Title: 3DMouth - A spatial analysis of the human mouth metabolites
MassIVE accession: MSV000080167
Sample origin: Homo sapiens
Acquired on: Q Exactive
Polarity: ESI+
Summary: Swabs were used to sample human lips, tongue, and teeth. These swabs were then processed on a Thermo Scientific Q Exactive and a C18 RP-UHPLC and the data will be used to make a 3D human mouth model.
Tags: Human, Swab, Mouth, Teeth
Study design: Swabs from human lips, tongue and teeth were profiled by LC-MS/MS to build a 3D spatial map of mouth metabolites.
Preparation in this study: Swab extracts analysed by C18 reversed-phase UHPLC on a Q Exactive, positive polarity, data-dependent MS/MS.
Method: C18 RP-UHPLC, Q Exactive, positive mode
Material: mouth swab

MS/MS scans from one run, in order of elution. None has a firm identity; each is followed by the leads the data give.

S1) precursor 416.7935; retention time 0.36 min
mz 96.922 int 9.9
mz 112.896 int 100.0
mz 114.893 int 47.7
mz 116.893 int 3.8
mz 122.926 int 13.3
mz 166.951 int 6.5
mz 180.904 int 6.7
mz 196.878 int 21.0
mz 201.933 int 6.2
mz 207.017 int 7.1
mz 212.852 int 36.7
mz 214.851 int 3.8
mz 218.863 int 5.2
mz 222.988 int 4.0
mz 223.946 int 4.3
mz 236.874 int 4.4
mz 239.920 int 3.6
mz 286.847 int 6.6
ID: Reads as inorganic or metal-containing ion. (p = 0.80)

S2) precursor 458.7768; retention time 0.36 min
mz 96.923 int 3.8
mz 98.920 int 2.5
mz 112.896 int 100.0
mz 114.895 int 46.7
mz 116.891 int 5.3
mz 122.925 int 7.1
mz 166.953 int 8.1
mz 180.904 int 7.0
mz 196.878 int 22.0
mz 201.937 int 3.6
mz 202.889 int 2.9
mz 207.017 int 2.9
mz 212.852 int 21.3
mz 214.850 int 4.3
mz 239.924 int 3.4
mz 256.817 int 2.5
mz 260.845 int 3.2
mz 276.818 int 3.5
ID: Reads as inorganic or metal-containing ion. (p = 0.80)

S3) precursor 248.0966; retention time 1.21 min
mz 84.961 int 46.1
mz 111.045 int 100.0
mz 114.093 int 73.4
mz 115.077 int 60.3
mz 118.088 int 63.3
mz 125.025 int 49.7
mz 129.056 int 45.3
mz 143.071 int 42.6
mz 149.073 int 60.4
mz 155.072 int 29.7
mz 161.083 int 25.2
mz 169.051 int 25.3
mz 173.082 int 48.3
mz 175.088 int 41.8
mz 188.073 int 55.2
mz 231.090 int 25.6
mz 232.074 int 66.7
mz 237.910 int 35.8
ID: Fragments with one fitting formula: 118.088 C5H12NO2+. Ranked ion formulas (unconfirmed): C10H18NO4S+ 0.19.

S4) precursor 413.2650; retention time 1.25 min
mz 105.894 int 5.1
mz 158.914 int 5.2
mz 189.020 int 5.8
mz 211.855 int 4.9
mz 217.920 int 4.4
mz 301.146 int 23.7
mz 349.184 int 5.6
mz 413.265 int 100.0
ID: Best ion formula, uncertain: C24H38NaO4+.

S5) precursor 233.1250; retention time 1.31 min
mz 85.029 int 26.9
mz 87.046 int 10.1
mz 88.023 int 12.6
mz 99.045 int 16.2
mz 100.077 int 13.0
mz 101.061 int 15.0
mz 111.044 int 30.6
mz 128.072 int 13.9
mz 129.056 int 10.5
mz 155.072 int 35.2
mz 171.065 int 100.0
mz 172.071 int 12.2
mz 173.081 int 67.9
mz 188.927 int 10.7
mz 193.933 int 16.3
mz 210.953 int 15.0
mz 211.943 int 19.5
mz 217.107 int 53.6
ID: Fragments with one fitting formula: 87.046 C4H7O2+.

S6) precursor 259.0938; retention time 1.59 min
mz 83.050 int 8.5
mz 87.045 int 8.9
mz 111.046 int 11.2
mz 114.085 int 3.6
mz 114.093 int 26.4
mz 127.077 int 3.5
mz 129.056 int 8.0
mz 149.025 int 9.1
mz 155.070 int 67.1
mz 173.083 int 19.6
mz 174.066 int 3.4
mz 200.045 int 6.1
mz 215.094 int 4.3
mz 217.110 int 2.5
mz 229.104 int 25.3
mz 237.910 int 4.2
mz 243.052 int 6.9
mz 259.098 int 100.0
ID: C10H20KO5+; most likely C10H20O5 as [M+K]+. No structure assigned. This ion alone may not settle the call. (p = 0.81).
Assigned peaks: 259.098 C10H20KO5+ precursor | 129.056 C6H9O3+ | 127.077 C7H11O2+ | 111.046 C6H7O2+ | 87.045 C4H7O2+ | 83.050 C5H7O+

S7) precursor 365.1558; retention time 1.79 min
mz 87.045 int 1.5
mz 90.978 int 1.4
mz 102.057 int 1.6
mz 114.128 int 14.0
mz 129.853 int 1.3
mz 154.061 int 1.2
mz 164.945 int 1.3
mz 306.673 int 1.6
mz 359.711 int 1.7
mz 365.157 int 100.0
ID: Best ion formula, uncertain: C14H30KO8+. This ion alone may not settle the call.

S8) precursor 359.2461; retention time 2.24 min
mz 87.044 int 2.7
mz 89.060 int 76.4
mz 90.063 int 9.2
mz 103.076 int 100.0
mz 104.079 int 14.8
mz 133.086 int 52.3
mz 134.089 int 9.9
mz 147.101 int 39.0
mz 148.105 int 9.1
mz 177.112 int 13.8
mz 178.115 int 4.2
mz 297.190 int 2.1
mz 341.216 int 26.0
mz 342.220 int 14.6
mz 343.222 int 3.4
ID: Best ion formula, uncertain: C15H36NO8+. The selected precursor is its M+1 isotope peak. (p = 0.73)
